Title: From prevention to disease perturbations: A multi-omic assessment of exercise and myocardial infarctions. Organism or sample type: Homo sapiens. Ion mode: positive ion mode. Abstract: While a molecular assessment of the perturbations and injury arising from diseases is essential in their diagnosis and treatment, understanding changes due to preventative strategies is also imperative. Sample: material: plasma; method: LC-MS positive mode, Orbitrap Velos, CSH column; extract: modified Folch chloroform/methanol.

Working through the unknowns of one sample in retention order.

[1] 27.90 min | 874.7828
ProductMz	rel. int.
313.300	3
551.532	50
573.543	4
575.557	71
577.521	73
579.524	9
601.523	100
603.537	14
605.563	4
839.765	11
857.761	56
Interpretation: Composition C55H104NO6+; not identified further.

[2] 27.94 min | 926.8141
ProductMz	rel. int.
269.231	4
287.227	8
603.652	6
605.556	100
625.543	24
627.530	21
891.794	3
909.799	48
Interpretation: Tentative composition C59H108NO6+. A better scan would help confirm this.

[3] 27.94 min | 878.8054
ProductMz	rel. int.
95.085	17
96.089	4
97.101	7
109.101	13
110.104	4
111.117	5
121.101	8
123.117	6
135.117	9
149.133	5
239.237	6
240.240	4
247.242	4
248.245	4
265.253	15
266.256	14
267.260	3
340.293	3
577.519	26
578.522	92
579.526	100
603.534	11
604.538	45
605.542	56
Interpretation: Composition C55H106NO6+; not identified further. What was isolated is the M+2 isotope of that ion.

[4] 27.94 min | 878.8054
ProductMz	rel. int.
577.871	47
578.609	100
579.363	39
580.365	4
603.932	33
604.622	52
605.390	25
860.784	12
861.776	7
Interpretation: Tentative composition C55H106NO6+. What was isolated is the M+2 isotope of that ion.

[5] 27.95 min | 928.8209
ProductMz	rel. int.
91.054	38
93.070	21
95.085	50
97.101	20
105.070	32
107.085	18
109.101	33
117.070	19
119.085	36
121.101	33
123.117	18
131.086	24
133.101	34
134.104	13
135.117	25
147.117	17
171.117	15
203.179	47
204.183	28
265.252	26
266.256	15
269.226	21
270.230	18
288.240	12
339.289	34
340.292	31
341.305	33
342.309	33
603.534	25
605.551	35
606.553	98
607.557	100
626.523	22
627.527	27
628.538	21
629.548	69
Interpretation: Composition C59H108NO6+; not identified further. Likely class: Glycerolipids. What was isolated is the M+2 isotope of that ion. Confidence 0.92.

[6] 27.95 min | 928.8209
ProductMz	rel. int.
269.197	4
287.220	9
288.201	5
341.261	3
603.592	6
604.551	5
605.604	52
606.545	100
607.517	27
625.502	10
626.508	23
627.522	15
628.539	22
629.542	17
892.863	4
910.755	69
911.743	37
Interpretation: Tentative composition C59H108NO6+. What was isolated is the M+2 isotope of that ion.

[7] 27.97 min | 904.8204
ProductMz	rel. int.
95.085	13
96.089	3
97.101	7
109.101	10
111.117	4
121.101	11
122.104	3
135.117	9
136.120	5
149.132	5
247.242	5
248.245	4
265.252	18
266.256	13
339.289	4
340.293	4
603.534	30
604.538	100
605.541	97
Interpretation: Tentative composition C57H108NO6+. What was isolated is the M+2 isotope of that ion.

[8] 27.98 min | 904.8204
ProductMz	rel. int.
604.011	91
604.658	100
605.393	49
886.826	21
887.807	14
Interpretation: Tentative composition C57H108NO6+. What was isolated is the M+2 isotope of that ion.

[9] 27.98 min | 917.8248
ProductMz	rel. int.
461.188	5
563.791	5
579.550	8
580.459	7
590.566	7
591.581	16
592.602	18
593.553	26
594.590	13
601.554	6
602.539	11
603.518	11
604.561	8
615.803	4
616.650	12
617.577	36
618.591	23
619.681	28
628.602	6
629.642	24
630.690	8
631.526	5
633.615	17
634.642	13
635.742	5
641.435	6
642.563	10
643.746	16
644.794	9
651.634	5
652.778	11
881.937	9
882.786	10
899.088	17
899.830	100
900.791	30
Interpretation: Tentative composition C57H109N2O6+. A better scan would help confirm this.

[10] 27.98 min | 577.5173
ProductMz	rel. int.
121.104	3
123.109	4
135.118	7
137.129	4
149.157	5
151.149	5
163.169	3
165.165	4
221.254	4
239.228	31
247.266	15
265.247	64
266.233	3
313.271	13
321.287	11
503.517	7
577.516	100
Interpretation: Tentative composition C37H69O4+. Some main peaks are unassigned, so the spectrum may be mixed.

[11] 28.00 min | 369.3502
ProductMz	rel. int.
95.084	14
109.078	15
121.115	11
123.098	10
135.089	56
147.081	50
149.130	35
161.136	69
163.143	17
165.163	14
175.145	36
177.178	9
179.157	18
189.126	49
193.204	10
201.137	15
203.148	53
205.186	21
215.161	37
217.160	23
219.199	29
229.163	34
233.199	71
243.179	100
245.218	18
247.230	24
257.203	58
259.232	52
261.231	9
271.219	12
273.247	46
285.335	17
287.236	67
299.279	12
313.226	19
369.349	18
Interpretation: Tentative composition C27H45+. A better scan would help confirm this. Some main peaks are unassigned, so the spectrum may be mixed.

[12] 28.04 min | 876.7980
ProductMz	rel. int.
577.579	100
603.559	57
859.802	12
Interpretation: Tentative composition C55H106NO6+. Confidence 0.82.
Peak formulas, by exact mass: 603.559 C39H73NO3+•

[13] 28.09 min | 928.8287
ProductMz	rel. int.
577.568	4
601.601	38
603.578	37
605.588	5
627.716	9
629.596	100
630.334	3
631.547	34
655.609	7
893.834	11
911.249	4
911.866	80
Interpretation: Composition C59H110NO6+; not identified further. A better scan would help confirm this.

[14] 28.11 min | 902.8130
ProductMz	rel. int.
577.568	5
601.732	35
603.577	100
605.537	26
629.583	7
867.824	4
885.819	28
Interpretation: Tentative composition C57H108NO6+.

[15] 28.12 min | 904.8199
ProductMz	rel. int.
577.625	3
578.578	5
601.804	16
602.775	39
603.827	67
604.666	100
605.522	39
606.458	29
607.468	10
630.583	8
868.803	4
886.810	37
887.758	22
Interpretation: Tentative composition C57H108NO6+. What was isolated is the M+2 isotope of that ion.

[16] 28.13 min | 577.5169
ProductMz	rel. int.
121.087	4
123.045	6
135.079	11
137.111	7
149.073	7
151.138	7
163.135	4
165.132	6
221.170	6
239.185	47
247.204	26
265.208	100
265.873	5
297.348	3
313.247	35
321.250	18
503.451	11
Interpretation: Composition C37H69O4+; not identified further. A better scan would help confirm this.
